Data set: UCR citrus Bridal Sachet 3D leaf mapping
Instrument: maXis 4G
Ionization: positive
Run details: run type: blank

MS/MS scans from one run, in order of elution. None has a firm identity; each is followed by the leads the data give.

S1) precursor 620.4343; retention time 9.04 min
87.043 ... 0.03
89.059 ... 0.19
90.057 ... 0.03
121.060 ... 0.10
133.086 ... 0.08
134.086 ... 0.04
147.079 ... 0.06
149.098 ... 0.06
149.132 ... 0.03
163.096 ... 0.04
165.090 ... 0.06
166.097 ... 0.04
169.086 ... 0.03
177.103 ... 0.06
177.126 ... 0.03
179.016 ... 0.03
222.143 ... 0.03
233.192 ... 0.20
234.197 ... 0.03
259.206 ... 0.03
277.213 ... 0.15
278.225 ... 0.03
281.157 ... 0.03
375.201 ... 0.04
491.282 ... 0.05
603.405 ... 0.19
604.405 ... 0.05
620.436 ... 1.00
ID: Tentative composition C32H62NO10+. Class: Phenol ethers.
Fragment ions: 87.043: C4H7O2+; 89.059: C4H9O2+; 133.086: C6H13O3+; 147.079: C10H11O+; 149.132: C11H17+; 163.096: C7H15O4+; 169.086: C9H13O3+; 177.126: C12H17O+; 259.206: C18H27O+; 277.213: C18H29O2+; 281.157: C12H25O7+; 375.201: C18H31O8+; 491.282: C24H43O10+; 603.405: C32H59O10+ (NH3 lost); 604.405: C31H58NO10+ (CH4 lost); 620.436: C32H62NO10+ (precursor)

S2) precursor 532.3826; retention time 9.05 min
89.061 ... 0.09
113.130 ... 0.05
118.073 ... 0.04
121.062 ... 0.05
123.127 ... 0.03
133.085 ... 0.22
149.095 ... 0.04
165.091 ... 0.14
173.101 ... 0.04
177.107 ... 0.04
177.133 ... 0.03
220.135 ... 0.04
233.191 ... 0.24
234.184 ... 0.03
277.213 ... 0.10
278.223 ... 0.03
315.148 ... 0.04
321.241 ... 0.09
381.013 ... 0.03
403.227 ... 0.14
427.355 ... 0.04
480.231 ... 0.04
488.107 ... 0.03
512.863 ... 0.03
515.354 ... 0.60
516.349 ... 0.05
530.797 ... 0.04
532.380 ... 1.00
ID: [M+NH4]+ of C28H50O8; best candidate, uncertain: CC(C)(C)CC(C)(C)c1ccc(OCCOCCOCCOCCOCCOCCOCCO)cc1. Class: Benzene and substituted derivatives. This scan alone may not settle the call.
Fragment ions: 149.095: C10H13O+; 234.184: C15H24NO+; 277.213: C18H29O2+; 403.227: C20H35O8+; 515.354: C28H51O8+ (NH3 lost); 516.349: C27H50NO8+ (CH4 lost); 532.380: C28H54NO8+ (precursor)
Ranked candidates for C28H50O8 [M+NH4]+: CC(C)(C)CC(C)(C)c1ccc(OCCOCCOCCOCCOCCOCCOCCO)cc1 (61%); CCCCCCCCc1ccc(OCCOCCOCCOCCOCCOCCOCCO)cc1 (3%); other (36%)

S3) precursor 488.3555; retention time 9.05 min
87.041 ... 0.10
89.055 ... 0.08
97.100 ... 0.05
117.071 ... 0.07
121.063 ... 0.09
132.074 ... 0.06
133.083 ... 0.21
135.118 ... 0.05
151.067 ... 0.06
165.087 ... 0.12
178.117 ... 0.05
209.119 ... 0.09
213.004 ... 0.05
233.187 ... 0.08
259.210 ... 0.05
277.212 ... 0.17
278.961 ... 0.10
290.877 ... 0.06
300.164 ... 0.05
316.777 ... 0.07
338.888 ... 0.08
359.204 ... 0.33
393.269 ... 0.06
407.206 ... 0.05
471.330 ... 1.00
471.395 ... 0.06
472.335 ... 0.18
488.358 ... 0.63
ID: Tentative composition C26H50NO7+. This scan alone may not settle the call.
Fragment ions: 97.100: C7H13+; 135.118: C10H15+; 359.204: C18H31O7+; 471.330: C26H47O7+ (NH3 lost); 488.358: C26H50NO7+ (precursor)

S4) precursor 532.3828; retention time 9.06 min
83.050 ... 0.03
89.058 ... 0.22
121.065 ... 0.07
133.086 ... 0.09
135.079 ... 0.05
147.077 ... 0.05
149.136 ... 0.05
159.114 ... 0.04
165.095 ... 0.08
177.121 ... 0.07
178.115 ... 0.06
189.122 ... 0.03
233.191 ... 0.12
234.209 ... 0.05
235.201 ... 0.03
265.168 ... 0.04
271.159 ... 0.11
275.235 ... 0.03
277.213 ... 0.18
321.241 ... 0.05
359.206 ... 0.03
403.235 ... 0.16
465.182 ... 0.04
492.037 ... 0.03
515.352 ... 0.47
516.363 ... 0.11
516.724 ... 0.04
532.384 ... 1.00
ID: [M+NH4]+ of C28H50O8; best candidate, uncertain: CC(C)(C)CC(C)(C)c1ccc(OCCOCCOCCOCCOCCOCCOCCO)cc1. Class: Benzene and substituted derivatives. This scan alone may not settle the call.
Fragment ions: 83.050: C5H7O+; 135.079: C9H11O+; 275.235: C19H31O+; 277.213: C18H29O2+; 359.206: C18H31O7+; 403.235: C20H35O8+; 515.352: C28H51O8+ (NH3 lost); 532.384: C28H54NO8+ (precursor)
Ranked candidates for C28H50O8 [M+NH4]+: CC(C)(C)CC(C)(C)c1ccc(OCCOCCOCCOCCOCCOCCOCCO)cc1 (61%); CCCCCCCCc1ccc(OCCOCCOCCOCCOCCOCCOCCO)cc1 (3%); other (36%)

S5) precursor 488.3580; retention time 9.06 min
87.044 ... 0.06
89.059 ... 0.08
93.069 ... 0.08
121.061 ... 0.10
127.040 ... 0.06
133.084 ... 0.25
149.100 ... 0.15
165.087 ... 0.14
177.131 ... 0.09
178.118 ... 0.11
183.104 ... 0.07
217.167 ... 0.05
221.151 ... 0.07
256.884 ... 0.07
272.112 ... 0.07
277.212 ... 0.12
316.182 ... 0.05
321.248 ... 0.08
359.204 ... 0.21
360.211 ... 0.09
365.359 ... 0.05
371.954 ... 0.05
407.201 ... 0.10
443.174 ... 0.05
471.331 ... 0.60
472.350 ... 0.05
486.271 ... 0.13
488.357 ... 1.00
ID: Likely CC(C)(C)CC(C)(C)c1ccc(OCCOCCOCCOCCOCCOCCO)cc1 (C26H46O7, [M+NH4]+). Class: Benzene and substituted derivatives. This scan alone may not settle the call.
Fragment ions: 87.044: C4H7O2+; 93.069: C7H9+; 127.040: C6H7O3+; 221.151: C14H21O2+; 359.204: C18H31O7+; 471.331: C26H47O7+ (NH3 lost); 488.357: C26H50NO7+ (precursor)
Ranked candidates for C26H46O7 [M+NH4]+: CC(C)(C)CC(C)(C)c1ccc(OCCOCCOCCOCCOCCOCCO)cc1 (73%); other (27%)

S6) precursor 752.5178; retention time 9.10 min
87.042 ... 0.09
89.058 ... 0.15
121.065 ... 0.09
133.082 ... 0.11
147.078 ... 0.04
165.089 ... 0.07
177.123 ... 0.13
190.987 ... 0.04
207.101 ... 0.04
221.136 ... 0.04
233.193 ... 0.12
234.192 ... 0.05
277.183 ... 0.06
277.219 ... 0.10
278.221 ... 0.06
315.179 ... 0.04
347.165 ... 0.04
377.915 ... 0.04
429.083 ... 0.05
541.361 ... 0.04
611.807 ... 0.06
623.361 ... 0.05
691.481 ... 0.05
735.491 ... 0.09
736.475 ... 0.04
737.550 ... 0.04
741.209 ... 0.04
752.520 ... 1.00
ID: Tentative composition C38H74NO13+. This scan alone may not settle the call.

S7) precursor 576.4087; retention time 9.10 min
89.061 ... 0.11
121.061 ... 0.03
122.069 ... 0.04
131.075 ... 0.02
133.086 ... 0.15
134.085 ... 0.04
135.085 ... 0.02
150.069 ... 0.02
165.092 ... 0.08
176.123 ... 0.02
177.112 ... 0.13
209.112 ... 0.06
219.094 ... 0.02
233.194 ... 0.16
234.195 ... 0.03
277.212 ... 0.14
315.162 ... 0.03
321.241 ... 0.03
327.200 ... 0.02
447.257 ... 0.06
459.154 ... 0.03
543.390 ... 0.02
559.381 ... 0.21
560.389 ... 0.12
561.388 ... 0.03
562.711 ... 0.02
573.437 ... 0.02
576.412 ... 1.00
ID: Likely Anapoe-X-114, CC(C)(C)CC(C)(C)c1ccc(OCCOCCOCCOCCOCCOCCOCCOCCO)cc1 (C30H54O9, [M+NH4]+). Class: Benzene and substituted derivatives.
Fragment ions: 133.086: C6H13O3+; 315.162: C12H27O9+; 327.200: C14H31O8+; 447.257: C22H39O9+; 559.381: C30H55O9+ (NH3 lost); 576.412: C30H58NO9+ (precursor)
Ranked candidates for C30H54O9 [M+NH4]+: Anapoe-X-114, CC(C)(C)CC(C)(C)c1ccc(OCCOCCOCCOCCOCCOCCOCCOCCO)cc1 (71%); CCCCCCCCc1ccc(OCCOCCOCCOCCOCCOCCOCCOCCO)cc1 (4%); other (25%)

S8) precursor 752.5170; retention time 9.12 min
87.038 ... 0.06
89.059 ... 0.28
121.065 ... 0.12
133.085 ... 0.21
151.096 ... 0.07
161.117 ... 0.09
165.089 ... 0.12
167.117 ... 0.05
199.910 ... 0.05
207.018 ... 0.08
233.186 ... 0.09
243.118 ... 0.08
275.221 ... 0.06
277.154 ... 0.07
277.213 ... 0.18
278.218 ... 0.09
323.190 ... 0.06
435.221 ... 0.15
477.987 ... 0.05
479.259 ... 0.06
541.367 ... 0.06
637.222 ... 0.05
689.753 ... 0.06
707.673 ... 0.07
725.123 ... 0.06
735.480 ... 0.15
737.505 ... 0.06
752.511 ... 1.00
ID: Tentative composition C38H74NO13+. This scan alone may not settle the call.
Fragment ions: 89.059: C4H9O2+; 133.085: C6H13O3+; 151.096: C6H15O4+; 161.117: C8H17O3+; 243.118: C19H15+; 275.221: C15H31O4+; 277.213: C18H29O2+; 435.221: C20H35O10+; 735.480: C38H71O13+ (NH3 lost); 752.511: C38H74NO13+ (precursor)

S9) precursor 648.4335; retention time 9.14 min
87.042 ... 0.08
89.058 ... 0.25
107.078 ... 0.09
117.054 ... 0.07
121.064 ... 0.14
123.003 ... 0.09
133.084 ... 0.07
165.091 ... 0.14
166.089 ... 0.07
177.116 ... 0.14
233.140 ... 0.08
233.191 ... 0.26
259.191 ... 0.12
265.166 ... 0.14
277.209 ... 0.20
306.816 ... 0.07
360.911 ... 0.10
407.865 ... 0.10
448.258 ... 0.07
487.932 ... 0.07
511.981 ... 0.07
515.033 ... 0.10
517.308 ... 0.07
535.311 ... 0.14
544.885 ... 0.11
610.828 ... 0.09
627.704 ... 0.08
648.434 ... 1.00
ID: Tentative composition C34H63O11+. The selected precursor is its M+1 isotope peak.

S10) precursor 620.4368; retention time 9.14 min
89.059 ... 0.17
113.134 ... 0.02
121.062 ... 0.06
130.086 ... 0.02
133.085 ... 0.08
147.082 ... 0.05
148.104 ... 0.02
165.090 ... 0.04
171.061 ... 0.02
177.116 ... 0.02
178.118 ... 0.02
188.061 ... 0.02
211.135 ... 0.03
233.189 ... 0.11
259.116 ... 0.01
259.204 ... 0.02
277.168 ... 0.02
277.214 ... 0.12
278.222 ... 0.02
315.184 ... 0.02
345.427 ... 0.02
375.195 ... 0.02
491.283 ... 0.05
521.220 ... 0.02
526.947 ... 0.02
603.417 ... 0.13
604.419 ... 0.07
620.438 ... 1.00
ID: Ion C32H62NO10+, likely [M+NH4]+ of C32H58O10; structure open.
Fragment ions: 89.059: C4H9O2+; 133.085: C6H13O3+; 259.116: C12H19O6+; 259.204: C18H27O+; 277.214: C18H29O2+; 491.283: C24H43O10+; 620.438: C32H62NO10+ (precursor)
Ranked candidates for C32H58O10 [M+NH4]+: CCCCCCCCc1ccc(OCCOCCOCCOCCOCCOCCOCCOCCOCCO)cc1 (38%); CC(C)CCCCCc1ccc(OCCOCCOCCOCCOCCOCCOCCOCCOCCO)cc1 (9%); other (53%)

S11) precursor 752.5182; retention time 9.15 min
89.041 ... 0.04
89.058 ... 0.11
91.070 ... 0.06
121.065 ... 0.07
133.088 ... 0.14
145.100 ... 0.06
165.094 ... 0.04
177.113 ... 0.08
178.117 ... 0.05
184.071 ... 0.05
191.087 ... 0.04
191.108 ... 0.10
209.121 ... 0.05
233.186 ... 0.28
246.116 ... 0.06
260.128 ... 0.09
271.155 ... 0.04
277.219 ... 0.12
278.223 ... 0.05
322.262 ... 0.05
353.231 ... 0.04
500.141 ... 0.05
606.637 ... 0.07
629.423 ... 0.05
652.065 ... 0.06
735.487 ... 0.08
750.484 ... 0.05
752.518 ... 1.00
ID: Tentative composition C38H74NO13+. This scan alone may not settle the call.

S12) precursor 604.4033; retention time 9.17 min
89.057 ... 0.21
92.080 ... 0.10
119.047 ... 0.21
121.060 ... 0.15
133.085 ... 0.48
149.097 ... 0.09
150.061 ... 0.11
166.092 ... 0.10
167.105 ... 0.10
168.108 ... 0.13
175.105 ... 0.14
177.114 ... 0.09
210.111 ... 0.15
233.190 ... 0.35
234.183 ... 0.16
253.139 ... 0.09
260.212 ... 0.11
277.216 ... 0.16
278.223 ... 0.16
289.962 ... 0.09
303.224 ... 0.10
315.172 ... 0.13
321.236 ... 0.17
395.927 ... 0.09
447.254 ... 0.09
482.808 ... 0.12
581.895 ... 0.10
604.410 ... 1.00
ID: Tentative composition C28H62NO10S+. The call may need more than this one scan.

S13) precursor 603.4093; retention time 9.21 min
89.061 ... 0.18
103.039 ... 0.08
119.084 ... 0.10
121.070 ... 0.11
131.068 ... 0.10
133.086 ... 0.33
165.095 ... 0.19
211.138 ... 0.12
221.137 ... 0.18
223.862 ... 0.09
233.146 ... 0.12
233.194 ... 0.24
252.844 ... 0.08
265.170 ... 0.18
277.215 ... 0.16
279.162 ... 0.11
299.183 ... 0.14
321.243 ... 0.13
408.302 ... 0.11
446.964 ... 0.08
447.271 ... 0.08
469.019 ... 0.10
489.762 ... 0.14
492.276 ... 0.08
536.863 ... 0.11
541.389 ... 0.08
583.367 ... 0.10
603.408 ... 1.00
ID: Tentative composition C32H59O10+.

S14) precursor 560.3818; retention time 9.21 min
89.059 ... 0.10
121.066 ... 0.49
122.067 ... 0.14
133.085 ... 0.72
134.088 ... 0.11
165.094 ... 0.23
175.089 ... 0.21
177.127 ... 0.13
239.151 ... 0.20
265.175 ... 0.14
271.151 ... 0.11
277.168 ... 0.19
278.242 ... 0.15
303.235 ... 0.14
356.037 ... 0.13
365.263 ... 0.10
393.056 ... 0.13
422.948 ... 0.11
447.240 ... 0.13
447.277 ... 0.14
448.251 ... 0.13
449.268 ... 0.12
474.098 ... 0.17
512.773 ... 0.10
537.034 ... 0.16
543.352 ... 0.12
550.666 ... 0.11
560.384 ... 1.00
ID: Tentative composition C30H55O9+. The selected precursor is its M+1 isotope peak.

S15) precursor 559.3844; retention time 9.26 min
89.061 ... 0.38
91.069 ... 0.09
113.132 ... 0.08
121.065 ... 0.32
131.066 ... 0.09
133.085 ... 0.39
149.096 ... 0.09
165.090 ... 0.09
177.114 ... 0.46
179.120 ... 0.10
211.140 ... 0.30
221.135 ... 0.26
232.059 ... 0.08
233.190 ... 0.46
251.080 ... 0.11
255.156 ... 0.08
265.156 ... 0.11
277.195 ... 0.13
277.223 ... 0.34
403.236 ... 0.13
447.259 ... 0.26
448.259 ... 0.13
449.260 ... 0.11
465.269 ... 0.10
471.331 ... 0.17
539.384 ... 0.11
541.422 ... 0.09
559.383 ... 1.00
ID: Tentative composition C30H55O9+. This scan alone may not settle the call.

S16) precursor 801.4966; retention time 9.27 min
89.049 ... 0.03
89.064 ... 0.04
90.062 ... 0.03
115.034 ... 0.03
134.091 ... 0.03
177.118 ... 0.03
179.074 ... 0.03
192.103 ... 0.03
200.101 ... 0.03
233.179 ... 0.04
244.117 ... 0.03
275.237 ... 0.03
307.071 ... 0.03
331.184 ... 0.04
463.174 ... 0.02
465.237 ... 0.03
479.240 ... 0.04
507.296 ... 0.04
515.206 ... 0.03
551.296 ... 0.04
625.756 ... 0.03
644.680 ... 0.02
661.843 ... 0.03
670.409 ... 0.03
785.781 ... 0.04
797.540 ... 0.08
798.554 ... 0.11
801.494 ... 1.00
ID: Tentative composition C40H74NaO14+. Another ion of the same compound would help confirm this.

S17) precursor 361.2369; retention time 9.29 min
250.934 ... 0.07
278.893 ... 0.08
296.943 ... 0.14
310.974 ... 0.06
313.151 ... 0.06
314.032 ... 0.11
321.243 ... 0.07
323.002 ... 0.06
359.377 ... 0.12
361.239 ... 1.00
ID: Tentative composition C22H33O4+. This scan alone may not settle the call.

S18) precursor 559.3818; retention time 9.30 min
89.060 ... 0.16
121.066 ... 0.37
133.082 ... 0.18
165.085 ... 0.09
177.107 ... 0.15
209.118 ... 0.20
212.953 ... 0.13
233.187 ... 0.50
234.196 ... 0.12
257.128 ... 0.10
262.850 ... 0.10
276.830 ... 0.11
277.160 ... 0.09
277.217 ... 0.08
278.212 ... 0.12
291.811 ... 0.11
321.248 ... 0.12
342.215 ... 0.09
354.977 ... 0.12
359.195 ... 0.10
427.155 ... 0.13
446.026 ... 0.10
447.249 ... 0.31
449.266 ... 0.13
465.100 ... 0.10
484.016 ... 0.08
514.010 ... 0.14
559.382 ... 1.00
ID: Tentative composition C30H55O9+. This scan alone may not settle the call. Much of the strong signal is not assigned to this ion.

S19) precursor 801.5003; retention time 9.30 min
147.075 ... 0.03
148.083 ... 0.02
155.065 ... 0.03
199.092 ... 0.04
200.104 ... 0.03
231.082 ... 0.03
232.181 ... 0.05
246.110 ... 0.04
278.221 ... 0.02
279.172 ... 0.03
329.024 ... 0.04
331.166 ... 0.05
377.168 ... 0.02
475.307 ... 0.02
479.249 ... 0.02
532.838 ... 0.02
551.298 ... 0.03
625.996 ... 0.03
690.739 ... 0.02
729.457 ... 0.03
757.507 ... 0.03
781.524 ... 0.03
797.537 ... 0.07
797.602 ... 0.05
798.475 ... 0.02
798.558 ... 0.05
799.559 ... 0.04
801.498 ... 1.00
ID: Tentative composition C40H74NaO14+. Another ion of the same compound would help confirm this.
